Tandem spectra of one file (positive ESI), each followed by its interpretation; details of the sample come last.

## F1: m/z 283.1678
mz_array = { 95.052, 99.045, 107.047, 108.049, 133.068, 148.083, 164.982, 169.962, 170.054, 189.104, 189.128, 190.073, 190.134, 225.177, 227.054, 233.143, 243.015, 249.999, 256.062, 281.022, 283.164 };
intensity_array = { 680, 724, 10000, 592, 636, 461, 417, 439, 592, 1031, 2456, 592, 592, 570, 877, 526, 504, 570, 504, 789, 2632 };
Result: Tentative composition C19H23O2+. A better scan would help confirm this. Much of the strong signal is not assigned to this ion. tR 252 s.

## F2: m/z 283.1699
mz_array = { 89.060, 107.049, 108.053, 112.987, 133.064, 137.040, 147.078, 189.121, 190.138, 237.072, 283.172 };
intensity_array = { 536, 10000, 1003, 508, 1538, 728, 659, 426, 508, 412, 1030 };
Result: The ion is C19H23O2+. A better scan would help confirm this. tR 250 s.
Assigned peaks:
  107.049 C7H7O+
  133.064 C9H9O+
  283.172 precursor

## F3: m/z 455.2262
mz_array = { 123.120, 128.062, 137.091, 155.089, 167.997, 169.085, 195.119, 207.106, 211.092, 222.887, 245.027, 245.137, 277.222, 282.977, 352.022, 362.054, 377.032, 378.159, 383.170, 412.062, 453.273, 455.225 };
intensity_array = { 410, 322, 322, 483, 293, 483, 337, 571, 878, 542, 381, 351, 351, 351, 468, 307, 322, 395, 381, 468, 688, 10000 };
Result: Tentative composition C21H36NaO9+. A better scan would help confirm this. tR 247 s.

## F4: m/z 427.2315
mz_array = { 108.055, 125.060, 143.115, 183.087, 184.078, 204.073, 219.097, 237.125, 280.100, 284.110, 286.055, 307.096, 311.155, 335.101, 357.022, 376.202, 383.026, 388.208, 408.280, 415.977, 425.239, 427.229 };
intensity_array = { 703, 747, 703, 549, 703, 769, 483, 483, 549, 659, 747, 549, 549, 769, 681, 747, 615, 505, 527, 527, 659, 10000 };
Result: Tentative composition C20H36NaO8+. A better scan would help confirm this. tR 241 s.

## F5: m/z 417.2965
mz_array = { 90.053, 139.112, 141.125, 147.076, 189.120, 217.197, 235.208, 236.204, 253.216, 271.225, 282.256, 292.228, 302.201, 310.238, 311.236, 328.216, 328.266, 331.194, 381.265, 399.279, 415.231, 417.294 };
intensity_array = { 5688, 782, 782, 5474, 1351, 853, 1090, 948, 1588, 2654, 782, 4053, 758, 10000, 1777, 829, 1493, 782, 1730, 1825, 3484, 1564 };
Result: By mass alone: 147.076 C5H11N2O3+. tR 247 s.

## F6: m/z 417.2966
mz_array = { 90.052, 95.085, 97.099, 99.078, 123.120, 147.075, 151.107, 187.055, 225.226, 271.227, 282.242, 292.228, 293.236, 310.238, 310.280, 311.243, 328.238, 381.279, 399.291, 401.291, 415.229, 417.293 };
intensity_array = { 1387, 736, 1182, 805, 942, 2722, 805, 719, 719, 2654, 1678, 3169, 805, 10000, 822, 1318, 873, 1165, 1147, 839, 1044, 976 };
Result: By mass alone: 151.107 C5H15N2O3+, 95.085 C7H11+. tR 248 s.

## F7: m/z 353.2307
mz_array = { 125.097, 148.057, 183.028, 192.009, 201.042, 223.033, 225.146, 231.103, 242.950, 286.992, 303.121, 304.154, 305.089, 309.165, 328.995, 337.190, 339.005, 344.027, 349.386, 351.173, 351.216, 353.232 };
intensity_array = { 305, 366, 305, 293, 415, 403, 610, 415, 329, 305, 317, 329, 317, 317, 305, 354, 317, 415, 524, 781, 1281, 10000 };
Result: Tentative composition C20H33O5+. A better scan would help confirm this. tR 241 s.

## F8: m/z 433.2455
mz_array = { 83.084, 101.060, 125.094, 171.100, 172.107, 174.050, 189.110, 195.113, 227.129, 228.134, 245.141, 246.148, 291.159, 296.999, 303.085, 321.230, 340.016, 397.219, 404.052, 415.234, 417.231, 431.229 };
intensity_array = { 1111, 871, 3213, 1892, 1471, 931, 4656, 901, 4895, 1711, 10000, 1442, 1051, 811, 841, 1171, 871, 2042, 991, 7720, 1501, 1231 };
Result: Neutral losses: H2O to 415.234. By mass alone: 101.060 C5H9O2+. tR 247 s.
